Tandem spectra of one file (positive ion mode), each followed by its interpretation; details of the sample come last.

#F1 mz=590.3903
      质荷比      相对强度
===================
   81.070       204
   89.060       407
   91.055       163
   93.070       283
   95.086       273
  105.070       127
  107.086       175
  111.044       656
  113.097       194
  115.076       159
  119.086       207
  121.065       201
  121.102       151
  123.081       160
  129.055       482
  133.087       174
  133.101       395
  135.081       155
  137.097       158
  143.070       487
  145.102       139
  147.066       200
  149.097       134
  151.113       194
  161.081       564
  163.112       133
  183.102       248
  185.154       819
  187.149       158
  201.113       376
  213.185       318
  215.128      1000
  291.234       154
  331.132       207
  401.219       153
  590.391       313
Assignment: Ion formula probably C30H56NO10+. Retention time: 10.9 min.
Annotated peaks: 590.391 = C30H56NO10+ (precursor) | 215.128 = C11H19O4+ | 213.185 = C13H25O2+ | 201.113 = C10H17O4+ | 187.149 = C14H19+ | 185.154 = C11H21O2+ | 183.102 = C10H15O3+ | 163.112 = C11H15O+ | 161.081 = C7H13O4+ | 151.113 = C10H15O+ | 149.097 = C10H13O+ | 145.102 = C11H13+ | 143.070 = C7H11O3+ | 137.097 = C9H13O+ | 135.081 = C9H11O+ | 133.101 = C10H13+ | 133.087 = C6H13O3+ | 123.081 = C8H11O+ | 121.102 = C9H13+ | 121.065 = C8H9O+ | 119.086 = C9H11+ | 115.076 = C6H11O2+ | 113.097 = C7H13O+ | 111.044 = C6H7O2+ | 107.086 = C8H11+ | 105.070 = C8H9+ | 95.086 = C7H11+ | 93.070 = C7H9+ | 91.055 = C7H7+ | 89.060 = C4H9O2+ | 81.070 = C6H9+

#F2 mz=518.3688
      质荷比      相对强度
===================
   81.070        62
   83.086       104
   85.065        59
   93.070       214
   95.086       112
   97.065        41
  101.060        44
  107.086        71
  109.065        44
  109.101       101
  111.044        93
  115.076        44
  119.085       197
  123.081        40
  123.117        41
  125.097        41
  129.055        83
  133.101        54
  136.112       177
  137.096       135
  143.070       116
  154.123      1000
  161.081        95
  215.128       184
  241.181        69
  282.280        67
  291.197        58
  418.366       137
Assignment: Ion formula probably C27H52NO8+. Another ion of the same compound would help confirm this. Retention time: 11.0 min.
Annotated peaks: 282.280 = C18H36NO+ | 241.181 = C14H25O3+ | 215.128 = C11H19O4+ | 161.081 = C7H13O4+ | 154.123 = C9H16NO+ | 143.070 = C7H11O3+ | 137.096 = C9H13O+ | 136.112 = C9H14N+ | 133.101 = C10H13+ | 125.097 = C8H13O+ | 123.117 = C9H15+ | 123.081 = C8H11O+ | 119.085 = C9H11+ | 115.076 = C6H11O2+ | 111.044 = C6H7O2+ | 109.101 = C8H13+ | 109.065 = C7H9O+ | 107.086 = C8H11+ | 101.060 = C5H9O2+ | 97.065 = C6H9O+ | 95.086 = C7H11+ | 93.070 = C7H9+ | 85.065 = C5H9O+ | 83.086 = C6H11+ | 81.070 = C6H9+

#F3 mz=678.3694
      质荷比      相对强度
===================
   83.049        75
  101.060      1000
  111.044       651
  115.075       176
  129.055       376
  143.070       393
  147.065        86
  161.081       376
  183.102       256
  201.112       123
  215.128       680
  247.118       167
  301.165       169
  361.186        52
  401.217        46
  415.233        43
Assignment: Ion formula probably C32H56NO14+. Retention time: 10.3 min.
Annotated peaks: 415.233 = C21H35O8+ | 401.217 = C20H33O8+ | 361.186 = C17H29O8+ | 301.165 = C15H25O6+ | 247.118 = C11H19O6+ | 215.128 = C11H19O4+ | 201.112 = C10H17O4+ | 183.102 = C10H15O3+ | 161.081 = C7H13O4+ | 143.070 = C7H11O3+ | 115.075 = C6H11O2+ | 111.044 = C6H7O2+ | 101.060 = C5H9O2+ | 83.049 = C5H7O+

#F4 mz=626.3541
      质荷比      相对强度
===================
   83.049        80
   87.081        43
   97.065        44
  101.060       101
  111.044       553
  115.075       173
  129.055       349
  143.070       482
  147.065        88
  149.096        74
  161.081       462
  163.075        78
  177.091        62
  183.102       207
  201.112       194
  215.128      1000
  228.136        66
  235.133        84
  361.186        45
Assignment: Ion formula probably C32H52NO11+. Retention time: 10.7 min.
Annotated peaks: 361.186 = C17H29O8+ | 235.133 = C14H19O3+ | 215.128 = C11H19O4+ | 201.112 = C10H17O4+ | 183.102 = C10H15O3+ | 177.091 = C11H13O2+ | 163.075 = C10H11O2+ | 161.081 = C7H13O4+ | 149.096 = C10H13O+ | 143.070 = C7H11O3+ | 115.075 = C6H11O2+ | 111.044 = C6H7O2+ | 101.060 = C5H9O2+ | 97.065 = C6H9O+ | 87.081 = C5H11O+ | 83.049 = C5H7O+

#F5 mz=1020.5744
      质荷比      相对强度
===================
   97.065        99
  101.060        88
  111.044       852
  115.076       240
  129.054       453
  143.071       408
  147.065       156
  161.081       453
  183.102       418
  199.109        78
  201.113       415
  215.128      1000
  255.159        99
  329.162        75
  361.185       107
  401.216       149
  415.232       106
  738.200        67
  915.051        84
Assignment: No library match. No formula scored well. Small ions: 161.081 C7H13O4+, 143.071 C7H11O3+, 115.076 C6H11O2+, 111.044 C6H7O2+, 101.060 C5H9O2+, 97.065 C6H9O+. Retention time: 10.7 min.

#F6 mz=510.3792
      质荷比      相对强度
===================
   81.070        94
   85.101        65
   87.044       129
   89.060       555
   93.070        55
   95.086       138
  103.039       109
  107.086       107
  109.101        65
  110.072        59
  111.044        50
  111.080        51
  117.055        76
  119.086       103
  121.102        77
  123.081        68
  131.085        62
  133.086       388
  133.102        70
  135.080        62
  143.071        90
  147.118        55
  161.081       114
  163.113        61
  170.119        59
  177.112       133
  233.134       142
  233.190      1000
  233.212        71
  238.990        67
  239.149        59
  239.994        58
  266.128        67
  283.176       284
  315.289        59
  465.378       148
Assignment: Ion formula probably C29H52NO6+. Retention time: 11.2 min.
Annotated peaks: 239.149 = C10H23O6+ | 233.212 = C13H29O3+ | 233.190 = C16H25O+ | 170.119 = C9H16NO2+ | 161.081 = C7H13O4+ | 147.118 = C11H15+ | 143.071 = C7H11O3+ | 135.080 = C9H11O+ | 133.102 = C10H13+ | 131.085 = C10H11+ | 123.081 = C8H11O+ | 121.102 = C9H13+ | 119.086 = C9H11+ | 117.055 = C5H9O3+ | 111.080 = C7H11O+ | 111.044 = C6H7O2+ | 109.101 = C8H13+ | 107.086 = C8H11+ | 103.039 = C4H7O3+ | 95.086 = C7H11+ | 93.070 = C7H9+ | 87.044 = C4H7O2+ | 85.101 = C6H13+ | 81.070 = C6H9+

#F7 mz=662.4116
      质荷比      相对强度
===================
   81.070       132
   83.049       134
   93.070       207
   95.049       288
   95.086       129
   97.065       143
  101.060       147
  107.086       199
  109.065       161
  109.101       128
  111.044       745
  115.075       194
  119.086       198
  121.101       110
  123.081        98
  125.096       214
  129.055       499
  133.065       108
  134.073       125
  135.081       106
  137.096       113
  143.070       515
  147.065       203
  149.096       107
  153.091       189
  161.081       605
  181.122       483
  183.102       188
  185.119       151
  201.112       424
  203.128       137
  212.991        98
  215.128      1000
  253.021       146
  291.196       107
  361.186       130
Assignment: Likely formula C33H56O12 ([M+NH4]+, ion C33H60NO12+). Retention time: 10.6 min.
Annotated peaks: 361.186 = C17H29O8+ | 291.196 = C18H27O3+ | 253.021 = C10H7NO7+• | 215.128 = C11H19O4+ | 203.128 = C10H19O4+ | 201.112 = C10H17O4+ | 183.102 = C10H15O3+ | 181.122 = C11H17O2+ | 161.081 = C7H13O4+ | 153.091 = C9H13O2+ | 149.096 = C10H13O+ | 143.070 = C7H11O3+ | 137.096 = C9H13O+ | 135.081 = C9H11O+ | 134.073 = C9H10O+• | 133.065 = C9H9O+ | 125.096 = C8H13O+ | 123.081 = C8H11O+ | 121.101 = C9H13+ | 119.086 = C9H11+ | 115.075 = C6H11O2+ | 111.044 = C6H7O2+ | 109.101 = C8H13+ | 109.065 = C7H9O+ | 107.086 = C8H11+ | 101.060 = C5H9O2+ | 97.065 = C6H9O+ | 95.086 = C7H11+ | 95.049 = C6H7O+ | 93.070 = C7H9+ | 83.049 = C5H7O+ | 81.070 = C6H9+

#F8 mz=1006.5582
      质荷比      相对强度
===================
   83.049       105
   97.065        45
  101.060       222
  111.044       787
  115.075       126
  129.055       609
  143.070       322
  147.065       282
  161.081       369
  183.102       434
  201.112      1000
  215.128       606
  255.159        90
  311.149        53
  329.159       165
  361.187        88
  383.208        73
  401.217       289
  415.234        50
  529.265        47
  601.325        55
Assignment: Likely formula C49H80O20 ([M+NH4]+, ion C49H84NO20+). Retention time: 10.4 min.
Annotated peaks: 415.234 = C21H35O8+ | 401.217 = C20H33O8+ | 383.208 = C20H31O7+ | 361.187 = C17H29O8+ | 329.159 = C16H25O7+ | 311.149 = C16H23O6+ | 255.159 = C14H23O4+ | 215.128 = C11H19O4+ | 201.112 = C10H17O4+ | 183.102 = C10H15O3+ | 161.081 = C7H13O4+ | 143.070 = C7H11O3+ | 115.075 = C6H11O2+ | 111.044 = C6H7O2+ | 101.060 = C5H9O2+ | 97.065 = C6H9O+ | 83.049 = C5H7O+

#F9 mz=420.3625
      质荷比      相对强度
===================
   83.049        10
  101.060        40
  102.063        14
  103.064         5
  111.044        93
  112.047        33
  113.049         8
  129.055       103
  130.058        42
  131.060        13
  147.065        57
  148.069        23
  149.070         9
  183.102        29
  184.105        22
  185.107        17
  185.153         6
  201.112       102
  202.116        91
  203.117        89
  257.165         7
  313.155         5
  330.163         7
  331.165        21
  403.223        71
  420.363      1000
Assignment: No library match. No formula scored well. Small ions: 111.044 C6H7O2+, 101.060 C5H9O2+, 83.049 C5H7O+. Retention time: 10.4 min.

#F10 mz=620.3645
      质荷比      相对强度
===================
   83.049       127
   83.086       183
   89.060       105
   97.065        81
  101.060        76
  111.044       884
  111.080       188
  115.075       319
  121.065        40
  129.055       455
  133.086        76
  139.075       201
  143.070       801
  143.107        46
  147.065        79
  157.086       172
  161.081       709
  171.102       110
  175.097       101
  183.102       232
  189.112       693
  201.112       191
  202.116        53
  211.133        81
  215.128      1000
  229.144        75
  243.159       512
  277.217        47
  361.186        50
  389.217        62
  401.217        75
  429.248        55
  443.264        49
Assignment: Likely formula C30H50O12 ([M+NH4]+, ion C30H54NO12+). Retention time: 10.5 min.
Annotated peaks: 443.264 = C23H39O8+ | 429.248 = C22H37O8+ | 401.217 = C20H33O8+ | 389.217 = C19H33O8+ | 361.186 = C17H29O8+ | 277.217 = C18H29O2+ | 243.159 = C13H23O4+ | 229.144 = C12H21O4+ | 215.128 = C11H19O4+ | 211.133 = C12H19O3+ | 201.112 = C10H17O4+ | 189.112 = C9H17O4+ | 183.102 = C10H15O3+ | 175.097 = C8H15O4+ | 171.102 = C9H15O3+ | 161.081 = C7H13O4+ | 157.086 = C8H13O3+ | 143.107 = C8H15O2+ | 143.070 = C7H11O3+ | 139.075 = C8H11O2+ | 133.086 = C6H13O3+ | 121.065 = C8H9O+ | 115.075 = C6H11O2+ | 111.080 = C7H11O+ | 111.044 = C6H7O2+ | 101.060 = C5H9O2+ | 97.065 = C6H9O+ | 89.060 = C4H9O2+ | 83.086 = C6H11+ | 83.049 = C5H7O+

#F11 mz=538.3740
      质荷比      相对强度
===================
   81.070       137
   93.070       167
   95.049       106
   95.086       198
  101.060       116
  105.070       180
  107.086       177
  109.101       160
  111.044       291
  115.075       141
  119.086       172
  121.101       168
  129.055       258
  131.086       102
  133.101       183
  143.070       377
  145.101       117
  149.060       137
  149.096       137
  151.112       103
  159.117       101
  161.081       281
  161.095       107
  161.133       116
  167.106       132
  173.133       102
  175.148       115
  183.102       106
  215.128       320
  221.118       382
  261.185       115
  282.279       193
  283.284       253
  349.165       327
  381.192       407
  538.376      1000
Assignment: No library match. Tentative formulas, best first: C30H52NO7+ 0.81. If C30H52NO7+: assigned ions: 381.192 C20H29O7+, 282.279 C18H36NO+, 261.185 C17H25O2+, 221.118 C13H17O3+, 215.128 C11H19O4+, 183.102 C10H15O3+, 175.148 C13H19+, 173.133 C13H17+, 167.106 C10H15O2+, 161.133 C12H17+, 161.095 C11H13O+, 161.081 C7H13O4+, 159.117 C12H15+, 151.112 C10H15O+, 149.096 C10H13O+, 149.060 C9H9O2+, 145.101 C11H13+, 143.070 C7H11O3+, 133.101 C10H13+, 131.086 C10H11+, 121.101 C9H13+, 119.086 C9H11+, 115.075 C6H11O2+, 111.044 C6H7O2+, 109.101 C8H13+, 107.086 C8H11+, 105.070 C8H9+, 101.060 C5H9O2+, 95.086 C7H11+, 95.049 C6H7O+, 93.070 C7H9+, 81.070 C6H9+. Retention time: 10.9 min.

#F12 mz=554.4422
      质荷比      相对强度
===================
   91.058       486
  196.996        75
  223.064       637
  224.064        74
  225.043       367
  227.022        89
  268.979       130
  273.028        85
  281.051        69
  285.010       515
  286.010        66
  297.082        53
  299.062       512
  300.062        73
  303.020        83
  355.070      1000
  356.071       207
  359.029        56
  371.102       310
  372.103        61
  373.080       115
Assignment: Likely siloxane background ion. Retention time: 11.3 min.

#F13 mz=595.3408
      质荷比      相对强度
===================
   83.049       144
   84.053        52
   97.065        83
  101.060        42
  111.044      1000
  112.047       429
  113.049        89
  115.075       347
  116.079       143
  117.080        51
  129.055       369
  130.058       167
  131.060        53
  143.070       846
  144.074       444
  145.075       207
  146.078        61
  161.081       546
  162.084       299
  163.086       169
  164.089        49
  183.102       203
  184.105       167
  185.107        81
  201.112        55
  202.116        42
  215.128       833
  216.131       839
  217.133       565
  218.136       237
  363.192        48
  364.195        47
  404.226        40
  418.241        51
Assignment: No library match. No formula scored well. Small ions: 161.081 C7H13O4+, 143.070 C7H11O3+, 115.075 C6H11O2+, 111.044 C6H7O2+, 97.065 C6H9O+, 83.049 C5H7O+. Retention time: 10.2 min.

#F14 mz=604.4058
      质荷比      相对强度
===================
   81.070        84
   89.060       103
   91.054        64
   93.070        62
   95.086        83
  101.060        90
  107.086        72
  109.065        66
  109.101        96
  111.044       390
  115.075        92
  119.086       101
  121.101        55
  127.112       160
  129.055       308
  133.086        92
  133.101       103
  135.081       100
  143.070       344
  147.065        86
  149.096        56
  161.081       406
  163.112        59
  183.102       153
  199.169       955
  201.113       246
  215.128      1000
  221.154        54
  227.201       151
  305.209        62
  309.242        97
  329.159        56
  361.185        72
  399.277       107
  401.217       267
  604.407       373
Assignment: Likely formula C31H54O10 ([M+NH4]+, ion C31H58NO10+). Retention time: 11.0 min.
Annotated peaks: 604.407 = C31H58NO10+ (precursor) | 401.217 = C20H33O8+ | 309.242 = C19H33O3+ | 227.201 = C14H27O2+ | 221.154 = C14H21O2+ | 215.128 = C11H19O4+ | 201.113 = C10H17O4+ | 199.169 = C12H23O2+ | 183.102 = C10H15O3+ | 163.112 = C11H15O+ | 161.081 = C7H13O4+ | 149.096 = C10H13O+ | 143.070 = C7H11O3+ | 135.081 = C9H11O+ | 133.101 = C10H13+ | 133.086 = C6H13O3+ | 127.112 = C8H15O+ | 121.101 = C9H13+ | 119.086 = C9H11+ | 115.075 = C6H11O2+ | 111.044 = C6H7O2+ | 109.101 = C8H13+ | 109.065 = C7H9O+ | 107.086 = C8H11+ | 101.060 = C5H9O2+ | 95.086 = C7H11+ | 93.070 = C7H9+ | 91.054 = C7H7+ | 89.060 = C4H9O2+ | 81.070 = C6H9+

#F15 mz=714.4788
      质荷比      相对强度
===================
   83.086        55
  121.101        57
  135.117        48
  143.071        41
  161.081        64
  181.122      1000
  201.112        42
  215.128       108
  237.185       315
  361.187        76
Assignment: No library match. Tentative formulas, best first: C38H68NO11+ 0.79. If C38H68NO11+: main product ions: 361.187 C17H29O8+, 237.185 C15H25O2+, 215.128 C11H19O4+, 201.112 C10H17O4+, 181.122 C11H17O2+, 161.081 C7H13O4+, 143.071 C7H11O3+, 135.117 C10H15+, 121.101 C9H13+, 83.086 C6H11+. Retention time: 11.3 min.

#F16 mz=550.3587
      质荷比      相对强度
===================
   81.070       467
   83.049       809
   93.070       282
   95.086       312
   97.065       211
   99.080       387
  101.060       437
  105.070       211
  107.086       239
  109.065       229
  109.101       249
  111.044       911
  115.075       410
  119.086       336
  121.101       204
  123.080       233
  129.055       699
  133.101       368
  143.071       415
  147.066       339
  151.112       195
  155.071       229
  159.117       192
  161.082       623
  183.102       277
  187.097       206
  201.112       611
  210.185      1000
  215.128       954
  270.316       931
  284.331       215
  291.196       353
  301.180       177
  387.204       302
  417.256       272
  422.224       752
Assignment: Ion formula probably C27H52NO10+. Retention time: 10.3 min.
Annotated peaks: 301.180 = C19H25O3+ | 291.196 = C18H27O3+ | 284.331 = C19H42N+ | 270.316 = C18H40N+ | 215.128 = C11H19O4+ | 210.185 = C13H24NO+ | 201.112 = C10H17O4+ | 187.097 = C9H15O4+ | 183.102 = C10H15O3+ | 161.082 = C7H13O4+ | 159.117 = C12H15+ | 155.071 = C8H11O3+ | 151.112 = C10H15O+ | 143.071 = C7H11O3+ | 133.101 = C10H13+ | 123.080 = C8H11O+ | 121.101 = C9H13+ | 119.086 = C9H11+ | 115.075 = C6H11O2+ | 111.044 = C6H7O2+ | 109.101 = C8H13+ | 109.065 = C7H9O+ | 107.086 = C8H11+ | 105.070 = C8H9+ | 101.060 = C5H9O2+ | 99.080 = C6H11O+ | 97.065 = C6H9O+ | 95.086 = C7H11+ | 93.070 = C7H9+ | 83.049 = C5H7O+ | 81.070 = C6H9+

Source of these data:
Source given for the study: environmental samples
Instrument: Q Exactive
Study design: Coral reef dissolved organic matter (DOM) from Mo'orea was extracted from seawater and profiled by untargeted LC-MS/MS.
Material: seawater DOM (PPL extract)
Method: Q Exactive LC-MS/MS, PPL extract
Setting: coral reef, Mo'orea
Study: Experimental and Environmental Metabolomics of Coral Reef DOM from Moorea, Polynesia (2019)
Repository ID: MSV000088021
